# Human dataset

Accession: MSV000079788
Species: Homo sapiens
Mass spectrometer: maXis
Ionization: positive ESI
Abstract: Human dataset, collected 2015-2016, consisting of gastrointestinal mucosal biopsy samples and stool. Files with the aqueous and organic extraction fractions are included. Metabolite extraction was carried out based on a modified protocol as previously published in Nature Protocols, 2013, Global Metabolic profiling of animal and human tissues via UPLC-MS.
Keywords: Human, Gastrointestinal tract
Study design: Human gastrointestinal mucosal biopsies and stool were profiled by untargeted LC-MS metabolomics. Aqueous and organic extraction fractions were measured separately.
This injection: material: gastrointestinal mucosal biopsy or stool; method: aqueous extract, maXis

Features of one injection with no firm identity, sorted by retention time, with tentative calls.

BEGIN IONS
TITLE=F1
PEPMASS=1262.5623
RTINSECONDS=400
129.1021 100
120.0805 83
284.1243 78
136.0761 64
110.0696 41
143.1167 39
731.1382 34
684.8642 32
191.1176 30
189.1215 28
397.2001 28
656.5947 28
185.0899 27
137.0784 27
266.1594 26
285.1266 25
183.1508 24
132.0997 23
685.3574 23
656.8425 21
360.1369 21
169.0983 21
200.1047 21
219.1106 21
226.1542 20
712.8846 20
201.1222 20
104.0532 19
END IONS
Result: Fragments with one fitting formula: 136.0761 C8H10NO+. Often a marker: 136.0761 (tyrosine immonium); isomers are possible. No confident formula. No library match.

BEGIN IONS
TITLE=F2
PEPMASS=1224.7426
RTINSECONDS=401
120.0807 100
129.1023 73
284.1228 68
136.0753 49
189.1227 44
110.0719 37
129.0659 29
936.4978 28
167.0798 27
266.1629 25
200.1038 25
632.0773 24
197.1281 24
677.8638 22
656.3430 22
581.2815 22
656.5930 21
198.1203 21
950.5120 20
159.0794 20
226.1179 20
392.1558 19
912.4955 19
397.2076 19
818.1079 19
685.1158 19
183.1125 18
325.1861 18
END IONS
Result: No confident formula. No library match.

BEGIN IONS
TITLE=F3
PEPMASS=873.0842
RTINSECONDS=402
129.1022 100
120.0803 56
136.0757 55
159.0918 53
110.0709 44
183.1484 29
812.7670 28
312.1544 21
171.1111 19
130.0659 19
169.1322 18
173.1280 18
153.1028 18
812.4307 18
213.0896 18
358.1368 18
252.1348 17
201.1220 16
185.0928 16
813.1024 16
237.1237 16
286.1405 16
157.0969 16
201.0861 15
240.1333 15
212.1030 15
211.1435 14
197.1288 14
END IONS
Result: Fragments with one fitting formula: 153.1028 C8H13N2O+, 130.0659 C9H8N+. Often a marker: 130.0659 (indole methylene); isomers are possible. No confident formula. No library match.

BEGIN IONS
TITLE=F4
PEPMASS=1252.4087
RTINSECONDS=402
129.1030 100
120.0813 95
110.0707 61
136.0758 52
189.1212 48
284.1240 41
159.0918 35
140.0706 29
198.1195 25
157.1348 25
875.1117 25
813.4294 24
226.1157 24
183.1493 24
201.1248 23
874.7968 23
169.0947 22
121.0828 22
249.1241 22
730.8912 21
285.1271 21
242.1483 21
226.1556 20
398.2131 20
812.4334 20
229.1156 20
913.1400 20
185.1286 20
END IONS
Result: No confident formula. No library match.

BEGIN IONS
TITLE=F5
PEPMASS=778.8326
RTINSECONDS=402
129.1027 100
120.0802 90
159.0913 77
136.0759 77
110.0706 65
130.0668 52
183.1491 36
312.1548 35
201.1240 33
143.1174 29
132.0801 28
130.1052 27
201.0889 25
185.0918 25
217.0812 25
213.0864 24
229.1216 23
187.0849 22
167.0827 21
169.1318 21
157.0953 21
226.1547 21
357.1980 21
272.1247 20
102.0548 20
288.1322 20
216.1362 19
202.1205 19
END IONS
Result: Fragments with one fitting formula: 132.0801 C9H10N+, 102.0548 C4H8NO2+. No confident formula. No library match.

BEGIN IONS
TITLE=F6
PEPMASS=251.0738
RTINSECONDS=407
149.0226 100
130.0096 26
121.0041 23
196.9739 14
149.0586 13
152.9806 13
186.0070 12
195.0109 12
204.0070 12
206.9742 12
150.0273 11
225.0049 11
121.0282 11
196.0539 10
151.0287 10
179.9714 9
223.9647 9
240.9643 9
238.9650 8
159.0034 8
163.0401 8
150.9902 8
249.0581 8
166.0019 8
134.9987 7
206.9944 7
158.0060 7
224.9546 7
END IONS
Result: Mass differences fit C4H8 to 195.0109. No confident formula. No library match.

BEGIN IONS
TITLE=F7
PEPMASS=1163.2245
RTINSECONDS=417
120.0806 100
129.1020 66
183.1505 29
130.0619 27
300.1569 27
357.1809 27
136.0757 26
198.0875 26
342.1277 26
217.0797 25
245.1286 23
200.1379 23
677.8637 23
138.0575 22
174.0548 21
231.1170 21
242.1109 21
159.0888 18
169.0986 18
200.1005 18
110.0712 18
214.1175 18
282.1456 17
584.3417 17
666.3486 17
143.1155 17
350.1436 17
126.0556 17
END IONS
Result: Fragments with one fitting formula: 126.0556 C6H8NO2+. No confident formula. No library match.

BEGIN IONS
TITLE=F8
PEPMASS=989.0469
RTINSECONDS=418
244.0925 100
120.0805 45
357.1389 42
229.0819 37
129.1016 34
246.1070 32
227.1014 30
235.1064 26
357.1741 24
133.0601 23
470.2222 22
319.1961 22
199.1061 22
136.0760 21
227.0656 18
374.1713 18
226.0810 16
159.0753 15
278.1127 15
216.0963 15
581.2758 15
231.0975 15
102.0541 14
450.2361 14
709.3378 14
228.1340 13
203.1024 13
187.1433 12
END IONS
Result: Fragments with one fitting formula: 102.0541 C4H8NO2+. No confident formula. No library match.

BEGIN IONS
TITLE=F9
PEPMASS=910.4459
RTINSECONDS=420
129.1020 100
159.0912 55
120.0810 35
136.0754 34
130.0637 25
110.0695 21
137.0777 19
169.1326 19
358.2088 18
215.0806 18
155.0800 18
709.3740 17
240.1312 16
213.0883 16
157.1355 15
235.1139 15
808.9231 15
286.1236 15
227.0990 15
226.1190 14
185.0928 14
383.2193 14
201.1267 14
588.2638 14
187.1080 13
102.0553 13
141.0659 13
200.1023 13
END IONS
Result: Fragments with one fitting formula: 102.0553 C4H8NO2+. No confident formula. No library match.

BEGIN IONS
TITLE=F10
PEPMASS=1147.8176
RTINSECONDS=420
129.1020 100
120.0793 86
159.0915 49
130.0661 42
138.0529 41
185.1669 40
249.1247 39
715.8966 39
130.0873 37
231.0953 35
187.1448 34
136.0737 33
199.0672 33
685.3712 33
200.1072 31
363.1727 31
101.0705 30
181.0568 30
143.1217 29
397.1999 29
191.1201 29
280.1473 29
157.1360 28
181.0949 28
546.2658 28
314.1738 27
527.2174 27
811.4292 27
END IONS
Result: Fragments with one fitting formula: 130.0873 C6H12NO2+, 101.0705 C4H9N2O+. No confident formula. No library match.

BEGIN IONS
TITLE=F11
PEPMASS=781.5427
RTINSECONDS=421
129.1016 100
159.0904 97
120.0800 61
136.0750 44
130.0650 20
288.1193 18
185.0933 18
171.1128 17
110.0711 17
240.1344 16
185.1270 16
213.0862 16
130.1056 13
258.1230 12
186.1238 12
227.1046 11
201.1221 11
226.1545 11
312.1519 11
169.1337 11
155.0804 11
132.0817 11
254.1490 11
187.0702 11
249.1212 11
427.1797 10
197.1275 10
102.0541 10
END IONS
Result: Fragments with one fitting formula: 132.0817 C9H10N+, 130.0650 C9H8N+, 102.0541 C4H8NO2+. Often a marker: 130.0650 (indole methylene); isomers are possible. No confident formula. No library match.

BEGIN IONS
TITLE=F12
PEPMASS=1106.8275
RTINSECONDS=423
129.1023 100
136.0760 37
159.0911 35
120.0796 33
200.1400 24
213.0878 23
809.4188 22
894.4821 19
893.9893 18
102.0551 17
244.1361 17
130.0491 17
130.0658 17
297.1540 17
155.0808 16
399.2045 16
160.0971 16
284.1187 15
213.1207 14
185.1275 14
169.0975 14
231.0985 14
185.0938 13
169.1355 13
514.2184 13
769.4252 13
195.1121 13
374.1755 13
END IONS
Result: Fragments with one fitting formula: 136.0760 C8H10NO+, 130.0658 C9H8N+, 102.0551 C4H8NO2+. Often a marker: 136.0760 (tyrosine immonium), 130.0658 (indole methylene); isomers are possible. No confident formula. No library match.

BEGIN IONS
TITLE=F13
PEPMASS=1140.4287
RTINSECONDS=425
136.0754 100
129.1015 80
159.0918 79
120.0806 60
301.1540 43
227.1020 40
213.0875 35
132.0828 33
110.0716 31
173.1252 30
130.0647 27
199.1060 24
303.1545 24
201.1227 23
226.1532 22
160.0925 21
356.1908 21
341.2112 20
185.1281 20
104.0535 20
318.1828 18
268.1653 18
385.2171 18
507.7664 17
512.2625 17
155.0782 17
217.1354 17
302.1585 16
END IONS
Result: Fragments with one fitting formula: 130.0647 C9H8N+. Often a marker: 130.0647 (indole methylene); isomers are possible. No confident formula. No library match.

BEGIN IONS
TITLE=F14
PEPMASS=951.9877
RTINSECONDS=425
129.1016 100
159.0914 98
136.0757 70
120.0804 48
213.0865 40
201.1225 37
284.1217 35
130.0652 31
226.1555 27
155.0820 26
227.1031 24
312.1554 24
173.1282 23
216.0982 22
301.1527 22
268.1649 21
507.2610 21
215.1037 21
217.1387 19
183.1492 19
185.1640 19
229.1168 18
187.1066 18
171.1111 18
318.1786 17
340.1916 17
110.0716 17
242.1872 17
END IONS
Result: Fragments with one fitting formula: 130.0652 C9H8N+. Often a marker: 130.0652 (indole methylene); isomers are possible. No confident formula. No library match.

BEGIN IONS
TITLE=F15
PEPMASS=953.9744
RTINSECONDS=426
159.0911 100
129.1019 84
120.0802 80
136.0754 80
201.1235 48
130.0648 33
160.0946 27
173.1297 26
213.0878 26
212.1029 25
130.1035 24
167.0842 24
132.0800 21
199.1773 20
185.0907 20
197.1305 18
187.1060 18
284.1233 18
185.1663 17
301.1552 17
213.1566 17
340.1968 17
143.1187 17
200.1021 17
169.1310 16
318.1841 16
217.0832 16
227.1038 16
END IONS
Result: Fragments with one fitting formula: 143.1187 C7H15N2O+, 130.0648 C9H8N+. Often a marker: 130.0648 (indole methylene); isomers are possible. No confident formula. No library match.

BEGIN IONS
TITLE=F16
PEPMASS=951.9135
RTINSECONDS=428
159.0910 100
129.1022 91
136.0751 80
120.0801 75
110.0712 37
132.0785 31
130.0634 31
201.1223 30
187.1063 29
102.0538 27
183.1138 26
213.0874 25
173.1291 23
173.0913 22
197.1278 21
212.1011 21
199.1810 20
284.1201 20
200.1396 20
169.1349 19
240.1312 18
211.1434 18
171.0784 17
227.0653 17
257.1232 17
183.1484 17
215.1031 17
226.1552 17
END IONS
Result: Fragments with one fitting formula: 102.0538 C4H8NO2+. No confident formula. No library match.

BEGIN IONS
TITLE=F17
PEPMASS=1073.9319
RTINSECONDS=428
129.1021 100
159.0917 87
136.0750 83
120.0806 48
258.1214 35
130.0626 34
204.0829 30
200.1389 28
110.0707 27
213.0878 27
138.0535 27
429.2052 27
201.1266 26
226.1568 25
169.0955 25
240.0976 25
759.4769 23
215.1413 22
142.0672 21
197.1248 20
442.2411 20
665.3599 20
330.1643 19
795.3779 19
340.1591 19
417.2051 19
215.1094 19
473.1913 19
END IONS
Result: No confident formula. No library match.

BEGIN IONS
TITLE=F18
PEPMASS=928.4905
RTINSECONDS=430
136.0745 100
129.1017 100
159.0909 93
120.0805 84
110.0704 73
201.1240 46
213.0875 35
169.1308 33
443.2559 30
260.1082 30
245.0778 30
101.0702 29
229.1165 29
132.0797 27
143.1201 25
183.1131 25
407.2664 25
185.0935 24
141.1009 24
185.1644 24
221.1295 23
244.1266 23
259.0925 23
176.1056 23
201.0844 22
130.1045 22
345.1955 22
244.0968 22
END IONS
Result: Fragments with one fitting formula: 101.0702 C4H9N2O+. No confident formula. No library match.

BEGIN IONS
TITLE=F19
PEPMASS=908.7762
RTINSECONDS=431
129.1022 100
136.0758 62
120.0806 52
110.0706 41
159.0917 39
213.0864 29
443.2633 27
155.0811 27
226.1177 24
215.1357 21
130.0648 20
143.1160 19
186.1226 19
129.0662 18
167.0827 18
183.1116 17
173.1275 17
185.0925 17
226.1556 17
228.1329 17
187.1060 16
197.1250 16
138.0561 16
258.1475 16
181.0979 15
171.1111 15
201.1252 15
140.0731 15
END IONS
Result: Fragments with one fitting formula: 130.0648 C9H8N+. Often a marker: 130.0648 (indole methylene); isomers are possible. No confident formula. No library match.
